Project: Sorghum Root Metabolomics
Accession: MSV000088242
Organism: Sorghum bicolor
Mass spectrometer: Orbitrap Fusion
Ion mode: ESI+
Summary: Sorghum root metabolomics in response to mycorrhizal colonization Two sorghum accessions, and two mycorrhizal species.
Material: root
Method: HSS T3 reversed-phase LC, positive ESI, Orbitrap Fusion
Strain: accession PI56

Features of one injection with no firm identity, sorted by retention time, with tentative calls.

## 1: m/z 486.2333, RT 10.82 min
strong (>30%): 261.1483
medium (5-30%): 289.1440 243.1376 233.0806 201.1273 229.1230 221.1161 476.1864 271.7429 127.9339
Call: Ion C23H36NO10+, likely [M+NH4]+ of C23H32O10; structure open.

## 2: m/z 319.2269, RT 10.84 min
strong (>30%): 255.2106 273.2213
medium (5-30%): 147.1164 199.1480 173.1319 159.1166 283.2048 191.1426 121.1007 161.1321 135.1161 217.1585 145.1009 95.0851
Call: Losses from the precursor: 2 H2O to 283.2048, CH2O2 to 273.2213, CH2O2 + H2O to 255.2106. Fragments: 273.2213 C19H29O+, 255.2106 C19H27+. Ion C20H31O3+, likely [M+H]+ of C20H30O3; structure open.
Ranked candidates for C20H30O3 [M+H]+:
  Isosteviol, CC12CCC3C(CCC4C(C)(C(=O)O)CCCC34C)(CC1=O)C2 12%
  Steviol, C=C1CC23CCC4C(C)(C(=O)O)CCCC4(C)C2CCC1(O)C3 4%
  none of these 84%

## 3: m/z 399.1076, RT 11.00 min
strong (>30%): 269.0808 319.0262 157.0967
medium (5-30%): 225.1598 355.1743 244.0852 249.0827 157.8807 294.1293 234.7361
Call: Tentative composition C21H19O8+.

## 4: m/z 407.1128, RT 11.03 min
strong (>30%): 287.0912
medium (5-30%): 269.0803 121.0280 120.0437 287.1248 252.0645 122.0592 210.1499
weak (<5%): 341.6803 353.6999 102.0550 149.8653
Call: Low-mass fragments fit 122.0592 C7H8NO+, 120.0437 C7H6NO+. Formula: undetermined. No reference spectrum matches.

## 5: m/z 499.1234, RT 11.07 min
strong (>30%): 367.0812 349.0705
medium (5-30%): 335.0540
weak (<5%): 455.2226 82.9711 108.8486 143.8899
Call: Fragments: 349.0705 C20H13O6+, 335.0540 C19H11O6+. Composition C25H23O11+; not identified further.

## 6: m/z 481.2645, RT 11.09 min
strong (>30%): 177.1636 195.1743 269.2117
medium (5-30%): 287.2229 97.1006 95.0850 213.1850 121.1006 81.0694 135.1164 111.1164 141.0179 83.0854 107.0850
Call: Fragment formulas: 213.1850 C13H25O2+, 195.1743 C13H23O+, 177.1636 C13H21+, 121.1006 C9H13+, 97.1006 C7H13+, 95.0850 C7H11+. Ion C22H41O11+, likely [M+H]+ of C22H40O11; structure open. Likely class: Fatty Acyls.

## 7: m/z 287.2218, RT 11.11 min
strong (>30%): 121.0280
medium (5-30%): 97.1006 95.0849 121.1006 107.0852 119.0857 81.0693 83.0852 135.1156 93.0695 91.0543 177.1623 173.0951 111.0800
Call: Fragments: 121.1006 C9H13+, 97.1006 C7H13+, 95.0849 C7H11+. Ion C16H31O4+, likely [M+H]+ of C16H30O4; structure open.

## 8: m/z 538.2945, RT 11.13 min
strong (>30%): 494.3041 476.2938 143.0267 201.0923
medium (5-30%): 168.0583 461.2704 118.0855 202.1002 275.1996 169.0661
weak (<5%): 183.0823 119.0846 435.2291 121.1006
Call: Low-mass fragments fit 118.0855 C5H12NO2+. Ranked ion formulas (unconfirmed): C27H44N3O6S+ (score 0.46, explains 95%). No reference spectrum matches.

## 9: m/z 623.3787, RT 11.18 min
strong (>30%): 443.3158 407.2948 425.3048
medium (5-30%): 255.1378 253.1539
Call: Fragments: 425.3048 C28H41O3+, 255.1378 C17H19O2+. Tentative composition C34H55O10+.

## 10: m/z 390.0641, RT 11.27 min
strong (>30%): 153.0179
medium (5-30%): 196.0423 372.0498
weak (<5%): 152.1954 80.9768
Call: Ranked ion formulas (unconfirmed): C18H16NO7S+ (score 0.34, explains 69%). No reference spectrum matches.

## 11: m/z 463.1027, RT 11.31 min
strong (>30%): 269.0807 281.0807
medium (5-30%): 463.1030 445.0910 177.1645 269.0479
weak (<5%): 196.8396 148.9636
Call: Losses from the precursor: H2O to 445.0910. Fragments: 445.0910 C25H17O8+, 281.0807 C17H13O4+, 269.0807 C16H13O4+. Tentative composition C25H19O9+.

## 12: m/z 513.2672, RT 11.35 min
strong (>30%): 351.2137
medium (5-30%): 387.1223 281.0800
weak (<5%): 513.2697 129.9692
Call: Losses from the precursor: C6H10O5 to 351.2137. Tentative composition C24H42NaO10+.

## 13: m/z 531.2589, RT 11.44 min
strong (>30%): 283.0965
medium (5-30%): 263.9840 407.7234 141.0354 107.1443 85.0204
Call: Ion C29H39O9+, likely [M+H]+ of C29H38O9; structure open.

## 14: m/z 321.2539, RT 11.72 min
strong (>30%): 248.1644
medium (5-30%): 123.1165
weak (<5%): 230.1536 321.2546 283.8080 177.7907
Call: Peaks explained: 248.1644 C15H22NO2+, 123.1165 C9H15+. Ion C19H33N2O2+, likely [M+H]+ of C19H32N2O2; structure open.

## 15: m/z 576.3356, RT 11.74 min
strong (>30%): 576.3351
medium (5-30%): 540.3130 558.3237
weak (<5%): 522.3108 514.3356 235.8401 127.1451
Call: Losses from the precursor: H2O to 558.3237, 2 H2O to 540.3130. Formula: undetermined. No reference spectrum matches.

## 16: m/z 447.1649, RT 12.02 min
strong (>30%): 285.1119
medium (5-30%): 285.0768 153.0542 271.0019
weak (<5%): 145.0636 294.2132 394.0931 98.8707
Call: Losses from the precursor: C6H10O5 to 285.1119. Low-mass fragments fit 153.0542 C8H9O3+. Formula: undetermined. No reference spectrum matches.

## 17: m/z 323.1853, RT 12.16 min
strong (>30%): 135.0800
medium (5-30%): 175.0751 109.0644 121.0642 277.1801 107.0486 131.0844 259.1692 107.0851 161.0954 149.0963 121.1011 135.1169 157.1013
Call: Main product ions: 175.0751 C11H11O2+, 135.0800 C9H11O+. Ion C18H27O5+, likely [M+H]+ of C18H26O5; structure open.

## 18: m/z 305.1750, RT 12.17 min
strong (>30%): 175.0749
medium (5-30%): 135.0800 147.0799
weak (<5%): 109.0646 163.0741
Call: Peaks explained: 175.0749 C11H11O2+, 135.0800 C9H11O+. Tentative composition C18H25O4+.

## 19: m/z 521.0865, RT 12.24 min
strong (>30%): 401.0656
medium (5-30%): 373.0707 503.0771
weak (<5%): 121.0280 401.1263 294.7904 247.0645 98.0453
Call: Tentative composition C30H17O9+.

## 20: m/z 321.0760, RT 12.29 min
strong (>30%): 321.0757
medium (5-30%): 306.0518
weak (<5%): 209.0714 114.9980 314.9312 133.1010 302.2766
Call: Tentative composition C19H13O5+. A better scan would help confirm this.

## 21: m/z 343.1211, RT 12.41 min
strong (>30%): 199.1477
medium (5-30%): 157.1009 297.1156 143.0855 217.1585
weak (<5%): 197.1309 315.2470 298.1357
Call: Losses from the precursor: CH2O2 to 297.1156. Low-mass fragments fit 157.1009 C12H13+, 143.0855 C11H11+. Ranked ion formulas (unconfirmed): C16H23O6S+ (score 0.35, explains 68%). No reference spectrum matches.

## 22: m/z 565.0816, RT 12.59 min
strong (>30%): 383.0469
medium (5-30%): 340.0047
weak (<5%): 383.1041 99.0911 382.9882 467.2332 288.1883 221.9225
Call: Ranked ion formulas (unconfirmed): C16H27N2O16P2+ (score 0.12, explains 89%). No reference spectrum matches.

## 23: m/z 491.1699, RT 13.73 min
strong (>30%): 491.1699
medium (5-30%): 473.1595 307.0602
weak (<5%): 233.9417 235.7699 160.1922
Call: Ranked ion formulas (unconfirmed): C23H32NaO8S+ (score 0.34, explains 66%). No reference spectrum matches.

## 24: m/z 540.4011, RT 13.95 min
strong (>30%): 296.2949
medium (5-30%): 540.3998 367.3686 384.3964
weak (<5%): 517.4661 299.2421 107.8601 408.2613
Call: Tentative composition C29H54N3O6+.

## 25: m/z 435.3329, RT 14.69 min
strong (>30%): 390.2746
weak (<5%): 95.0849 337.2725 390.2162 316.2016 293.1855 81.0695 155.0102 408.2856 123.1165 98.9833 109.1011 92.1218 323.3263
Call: Losses from the precursor: C2H7N to 390.2746. Ranked ion formulas (unconfirmed): C24H43N4O3+ (score 0.71, explains 66%). If right, neutral C24H42N4O3, [M+H]+. Under C24H43N4O3+: fragment formulas: 390.2746 C22H36N3O3+, 95.0849 C7H11+. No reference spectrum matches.

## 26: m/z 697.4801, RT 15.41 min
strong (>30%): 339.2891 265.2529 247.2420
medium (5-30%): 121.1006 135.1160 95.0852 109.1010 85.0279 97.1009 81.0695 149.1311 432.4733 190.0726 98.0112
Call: Low-mass fragments fit 135.1160 C10H15+, 121.1006 C9H13+, 95.0852 C7H11+. Formula: undetermined. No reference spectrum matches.

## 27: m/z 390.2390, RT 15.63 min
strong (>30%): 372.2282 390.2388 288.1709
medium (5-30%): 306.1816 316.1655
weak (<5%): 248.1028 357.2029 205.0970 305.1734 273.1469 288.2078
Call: Losses from the precursor: H2O to 372.2282. Ion C21H32N3O4+, likely [M+H]+ of C21H31N3O4; structure open.

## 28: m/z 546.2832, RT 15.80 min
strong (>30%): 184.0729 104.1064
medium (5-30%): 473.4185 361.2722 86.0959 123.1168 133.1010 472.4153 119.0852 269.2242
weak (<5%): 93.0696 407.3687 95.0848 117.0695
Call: Fragment formulas: 361.2722 C23H37O3+, 184.0729 C5H15NO4P+, 104.1064 C5H14NO+. Likely the lipid LPS 20:4 (C26H44NO9P, [M+H]+).

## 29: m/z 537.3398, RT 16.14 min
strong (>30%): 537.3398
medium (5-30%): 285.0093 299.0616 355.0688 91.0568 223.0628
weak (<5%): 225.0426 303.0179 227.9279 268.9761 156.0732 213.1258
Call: Composition C28H50NaO8+; not identified further. Another ion of the same compound would help confirm this.
